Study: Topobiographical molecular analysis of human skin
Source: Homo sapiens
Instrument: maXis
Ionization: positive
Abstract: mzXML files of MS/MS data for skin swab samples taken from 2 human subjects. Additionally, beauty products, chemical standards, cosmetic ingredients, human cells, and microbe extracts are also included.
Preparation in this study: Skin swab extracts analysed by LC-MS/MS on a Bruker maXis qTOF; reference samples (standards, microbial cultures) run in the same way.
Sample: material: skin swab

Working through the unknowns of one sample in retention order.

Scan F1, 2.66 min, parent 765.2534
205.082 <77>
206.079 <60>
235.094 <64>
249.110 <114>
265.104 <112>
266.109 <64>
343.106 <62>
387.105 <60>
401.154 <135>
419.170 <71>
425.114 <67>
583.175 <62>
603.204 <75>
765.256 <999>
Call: [M+Na]+ of C34H46O18; a weak lead is Eleutheroside E, COc1cc(C2OCC3C(c4cc(OC)c(OC5OC(CO)C(O)C(O)C5O)c(OC)c4)OCC23)cc(OC)c1OC1OC(CO)C(O)C(O)C1O or something close to it. This ion alone may not settle the call. Estimated probability 0.64.
Fragment ions: 765.256 C34H46NaO18+ precursor | 205.082 C10H14NaO3+

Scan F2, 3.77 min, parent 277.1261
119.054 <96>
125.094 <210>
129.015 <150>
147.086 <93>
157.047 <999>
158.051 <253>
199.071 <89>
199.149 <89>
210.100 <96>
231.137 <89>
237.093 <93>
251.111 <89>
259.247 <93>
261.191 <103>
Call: [M+H]+ of C12H20O7; best candidate, uncertain: Triethyl citrate, CCOC(=O)CC(O)(CC(=O)OCC)C(=O)OCC. Estimated probability 0.61.
Fragment ions: 251.111 C10H19O7+ (C2H2 lost) | 237.093 C9H17O7+ (C3H4 lost) | 157.047 C7H9O4+ | 125.094 C8H13O+
Chance of each structure for C12H20O7 [M+H]+: Triethyl citrate, CCOC(=O)CC(O)(CC(=O)OCC)C(=O)OCC, p=0.61 | triethyl 1-hydroxypropane-1,2,3-tricarboxylate, CCOC(=O)CC(C(=O)OCC)C(O)C(=O)OCC, p=0.07 | not listed, p=0.32

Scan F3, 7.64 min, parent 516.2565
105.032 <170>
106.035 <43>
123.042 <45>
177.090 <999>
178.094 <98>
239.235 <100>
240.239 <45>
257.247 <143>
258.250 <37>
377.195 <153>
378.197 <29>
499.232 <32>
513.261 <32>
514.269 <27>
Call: C28H38NO8+; most likely C28H34O8 as [M+NH4]+. No structure assigned. Estimated probability 0.88.
Fragment ions: 377.195 C21H29O6+ | 239.235 C16H31O+ | 177.090 C11H13O2+ | 123.042 C7H7O2+ | 105.032 C7H5O+

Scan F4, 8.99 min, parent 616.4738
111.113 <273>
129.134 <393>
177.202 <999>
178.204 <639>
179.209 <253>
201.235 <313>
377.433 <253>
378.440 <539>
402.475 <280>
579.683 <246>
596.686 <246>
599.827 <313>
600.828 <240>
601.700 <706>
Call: Composition C34H66NO8+; not identified further. This scan alone may not settle the call. Much of the strong signal is not assigned to this ion.

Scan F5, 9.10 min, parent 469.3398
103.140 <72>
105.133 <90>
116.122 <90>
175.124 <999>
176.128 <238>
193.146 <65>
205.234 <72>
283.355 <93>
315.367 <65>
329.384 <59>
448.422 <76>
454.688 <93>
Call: C27H50O4P+; most likely C27H49O4P as [M+H]+. No structure assigned. This scan alone may not settle the call. Estimated probability 0.73.
Chance of each structure for C27H49O4P [M+H]+: CC(C)CCCCCCCCOP(=O)(OCCCCCCCC(C)C)Oc1ccccc1 (in silico), p=0.09 | CCCCCCCCCCCOP(=O)(OCCCCCCCCCC)Oc1ccccc1 (in silico), p=0.04 | not listed, p=0.87
